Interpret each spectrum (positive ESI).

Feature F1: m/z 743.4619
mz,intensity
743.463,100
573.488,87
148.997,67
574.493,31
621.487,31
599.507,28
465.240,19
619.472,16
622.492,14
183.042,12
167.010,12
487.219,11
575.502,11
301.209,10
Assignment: Tentative formulas, best first: C41H69NaO8P+ (score 0.29, explains 93%). It comes off at 681 s.

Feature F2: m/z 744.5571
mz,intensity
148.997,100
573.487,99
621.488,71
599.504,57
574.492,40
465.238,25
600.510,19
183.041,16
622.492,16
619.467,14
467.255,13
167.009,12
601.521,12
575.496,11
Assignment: Tentative composition C41H79NO8P+. Another ion of the same compound would help confirm this. Estimated probability 0.55. It comes off at 683 s.
Peaks: 167.009 C4H8O5P+; 183.041 C5H12O5P+; 573.487 C37H65O4+; 599.504 C39H67O4+; 601.521 C39H69O4+; 619.467 C34H68O7P+; 621.488 C34H70O7P+

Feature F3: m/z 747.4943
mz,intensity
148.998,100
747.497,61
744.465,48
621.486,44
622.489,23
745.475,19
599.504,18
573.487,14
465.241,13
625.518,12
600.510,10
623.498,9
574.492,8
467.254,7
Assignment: Likely formula C41H73O8P ([M+Na]+, ion C41H73NaO8P+). Class: Glycerophospholipids. Estimated probability 0.95. It comes off at 702 s.
Peaks: 148.998 C2H7NaO4P+; 625.518 C39H70NaO4+; 747.497 precursor
Structure candidates for C41H73O8P [M+Na]+, most likely first: CCC=CCC=CCC=CCCCCCCCC(=O)OC(COC(=O)CCCCCCCC=CCCCCCCCC)COP(=O)(O)OCC 0.24; CCCC=CCC=CCCCCCCCC(=O)OCC(COP(=O)(O)OCC)OC(=O)CCCCCCCCCC=CCC=CCCCCC 0.07; other 0.69

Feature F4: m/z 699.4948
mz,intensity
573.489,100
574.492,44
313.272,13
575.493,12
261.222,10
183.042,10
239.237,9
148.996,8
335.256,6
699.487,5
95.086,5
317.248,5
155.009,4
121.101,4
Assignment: [M+H]+ of C39H71O8P; a weak lead is CCC=CCC=CCC=CCCCCCCCC(=O)OC(COC(=O)CCCCCCCCCCCCCCC)COP(=O)(O)OCC or something close to it. Estimated probability 0.68. It comes off at 708 s.
Peaks: 95.086 C7H11+; 155.009 C3H8O5P+; 183.042 C5H12O5P+; 239.237 C16H31O+; 261.222 C18H29O+; 313.272 C19H37O3+; 317.248 C21H33O2+; 335.256 C21H35O3+; 573.489 C37H65O4+
Structure candidates for C39H71O8P [M+H]+, most likely first: CCC=CCC=CCC=CCCCCCCCC(=O)OC(COC(=O)CCCCCCCCCCCCCCC)COP(=O)(O)OCC 0.68; CCC=CCC=CCC=CCCCCCCCC(=O)OCC(COP(=O)(O)OCC)OC(=O)CCCCCCCCCCCCCCC (in silico) 0.04; other 0.28

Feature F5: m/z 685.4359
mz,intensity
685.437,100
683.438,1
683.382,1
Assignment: Composition C42H63NaO4P+; not identified further. Another ion of the same compound would help confirm this. It comes off at 709 s.

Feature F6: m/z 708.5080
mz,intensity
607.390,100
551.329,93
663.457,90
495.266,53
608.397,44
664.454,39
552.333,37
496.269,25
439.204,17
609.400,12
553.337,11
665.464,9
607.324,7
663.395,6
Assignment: Tentative formulas, best first: C37H76NO7P2+ (score 0.11, explains 91%). It comes off at 709 s.

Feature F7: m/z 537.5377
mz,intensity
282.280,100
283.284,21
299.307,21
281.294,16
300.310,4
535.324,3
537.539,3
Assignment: [M+H]+ of C34H68N2O2; a weak lead is N-[2-(hexadecanoylamino)ethyl]hexadecanamide, CCCCCCCCCCCCCCCC(=O)NCCNC(=O)CCCCCCCCCCCCCCC or something close to it. Class: Fatty Acyls. Estimated probability 0.68. It comes off at 717 s.
Peaks: 281.294 C18H37N2+; 282.280 C18H36NO+; 299.307 C18H39N2O+; 537.539 precursor
Structure candidates for C34H68N2O2 [M+H]+, most likely first: N-[2-(hexadecanoylamino)ethyl]hexadecanamide, CCCCCCCCCCCCCCCC(=O)NCCNC(=O)CCCCCCCCCCCCCCC 0.68; other 0.32

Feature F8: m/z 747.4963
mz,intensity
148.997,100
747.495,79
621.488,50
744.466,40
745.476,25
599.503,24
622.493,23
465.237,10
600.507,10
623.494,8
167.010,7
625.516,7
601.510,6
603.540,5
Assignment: Likely formula C41H73O8P ([M+Na]+, ion C41H73NaO8P+). Estimated probability 0.96. It comes off at 733 s.
Peaks: 148.997 C2H7NaO4P+; 603.540 C39H71O4+; 625.516 C39H70NaO4+; 747.495 precursor
Structure candidates for C41H73O8P [M+Na]+, most likely first: CCC=CCC=CCC=CCCCCCCCC(=O)OC(COC(=O)CCCCCCCC=CCCCCCCCC)COP(=O)(O)OCC 0.24; CCCC=CCC=CCCCCCCCC(=O)OCC(COP(=O)(O)OCC)OC(=O)CCCCCCCCCC=CCC=CCCCCC 0.07; other 0.69

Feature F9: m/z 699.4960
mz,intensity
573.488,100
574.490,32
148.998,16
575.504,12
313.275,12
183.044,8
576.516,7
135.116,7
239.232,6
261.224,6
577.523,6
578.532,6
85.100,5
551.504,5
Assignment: [M+H]+ of C39H71O8P; a weak lead is CCC=CCC=CCC=CCCCCCCCC(=O)OC(COC(=O)CCCCCCCCCCCCCCC)COP(=O)(O)OCC or something close to it. Estimated probability 0.65. It comes off at 737 s.
Peaks: 85.100 C6H13+; 135.116 C10H15+; 183.044 C12H7O2+; 313.275 C19H37O3+; 551.504 C35H67O4+; 573.488 C37H65O4+; 575.504 C37H67O4+; 577.523 C37H69O4+
Structure candidates for C39H71O8P [M+H]+, most likely first: CCC=CCC=CCC=CCCCCCCCC(=O)OC(COC(=O)CCCCCCCCCCCCCCC)COP(=O)(O)OCC 0.65; CCC=CCC=CCC=CCCCCCCCC(=O)OCC(COP(=O)(O)OCC)OC(=O)CCCCCCCCCCCCCCC (in silico) 0.04; other 0.31

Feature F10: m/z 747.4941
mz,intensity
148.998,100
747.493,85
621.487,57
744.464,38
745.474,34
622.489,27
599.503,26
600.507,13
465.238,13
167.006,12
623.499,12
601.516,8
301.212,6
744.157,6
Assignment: Likely formula C41H73O8P ([M+Na]+, ion C41H73NaO8P+). Estimated probability 0.95. It comes off at 765 s.
Peaks: 148.998 C2H7NaO4P+; 301.212 C18H30NaO2+; 623.499 C39H68NaO4+; 747.493 precursor
Structure candidates for C41H73O8P [M+Na]+, most likely first: CCC=CCC=CCC=CCCCCCCCC(=O)OC(COC(=O)CCCCCCCC=CCCCCCCCC)COP(=O)(O)OCC 0.24; CCCC=CCC=CCCCCCCCC(=O)OCC(COP(=O)(O)OCC)OC(=O)CCCCCCCCCC=CCC=CCCCCC 0.07; other 0.69

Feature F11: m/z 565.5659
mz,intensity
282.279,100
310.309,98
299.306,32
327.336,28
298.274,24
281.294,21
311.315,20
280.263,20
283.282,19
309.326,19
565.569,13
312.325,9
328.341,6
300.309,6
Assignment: [M+H]+ of C36H72N2O2; a weak lead is N-[2-(hexadecanoylamino)ethyl]octadecanamide, CCCCCCCCCCCCCCCCCC(=O)NCCNC(=O)CCCCCCCCCCCCCCC or something close to it. Estimated probability 0.57. It comes off at 785 s.
Peaks: 280.263 C18H34NO+; 281.294 C18H37N2+; 282.279 C18H36NO+; 298.274 C18H36NO2+; 299.306 C18H39N2O+; 309.326 C20H41N2+; 310.309 C20H40NO+; 312.325 C20H42NO+; 327.336 C20H43N2O+; 565.569 precursor
Structure candidates for C36H72N2O2 [M+H]+, most likely first: N-[2-(hexadecanoylamino)ethyl]octadecanamide, CCCCCCCCCCCCCCCCCC(=O)NCCNC(=O)CCCCCCCCCCCCCCC 0.57; other 0.43

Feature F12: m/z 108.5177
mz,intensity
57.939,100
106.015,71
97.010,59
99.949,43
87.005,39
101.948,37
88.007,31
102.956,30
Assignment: Likely inorganic or metal-containing ion. A better scan would help confirm this. Estimated probability 0.78. It comes off at 793 s.

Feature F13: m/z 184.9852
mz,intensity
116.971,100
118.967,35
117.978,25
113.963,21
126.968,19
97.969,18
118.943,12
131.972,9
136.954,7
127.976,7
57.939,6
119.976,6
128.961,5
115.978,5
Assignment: Likely inorganic or metal-containing ion. Estimated probability 0.80. It comes off at 795 s.

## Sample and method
Source given for the study: food metagenome
Instrument: maXis
Preparation in this study: Standard ethanol extraction; C18 reversed-phase UHPLC; Bruker maXis Impact Q-TOF, positive polarity LC-MS/MS.
Extract: ethanol
Material: heirloom lettuce
Method: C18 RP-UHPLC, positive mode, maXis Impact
Treatment: raw
Title: GFOP - Food - Plate12 fruit vegetable
MassIVE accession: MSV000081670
